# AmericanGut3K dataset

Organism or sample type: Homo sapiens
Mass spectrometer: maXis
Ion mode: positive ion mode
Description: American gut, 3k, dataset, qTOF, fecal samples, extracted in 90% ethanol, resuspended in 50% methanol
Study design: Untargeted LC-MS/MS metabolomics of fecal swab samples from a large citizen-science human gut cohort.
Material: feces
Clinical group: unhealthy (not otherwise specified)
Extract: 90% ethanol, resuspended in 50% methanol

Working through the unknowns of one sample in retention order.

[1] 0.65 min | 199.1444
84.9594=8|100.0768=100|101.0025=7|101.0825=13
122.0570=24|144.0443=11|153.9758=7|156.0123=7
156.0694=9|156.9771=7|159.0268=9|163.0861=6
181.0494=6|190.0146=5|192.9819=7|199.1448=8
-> Ion formula probably C10H19N2O2+.

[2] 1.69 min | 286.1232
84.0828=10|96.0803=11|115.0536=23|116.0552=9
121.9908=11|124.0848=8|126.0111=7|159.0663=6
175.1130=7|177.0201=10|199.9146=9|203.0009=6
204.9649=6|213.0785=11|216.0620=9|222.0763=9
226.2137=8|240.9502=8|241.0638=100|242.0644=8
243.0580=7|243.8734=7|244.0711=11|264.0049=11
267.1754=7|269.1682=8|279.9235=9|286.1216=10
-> Neutral losses: C2H7N to 241.0638. By mass alone: 115.0536 C9H7+, 96.0803 C6H10N+. Tentative formulas, best first: C20H16NO+ 0.18. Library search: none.

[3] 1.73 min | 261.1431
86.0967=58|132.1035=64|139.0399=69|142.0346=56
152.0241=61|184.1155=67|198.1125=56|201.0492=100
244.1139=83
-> Ion formula probably C11H21N2O5+.
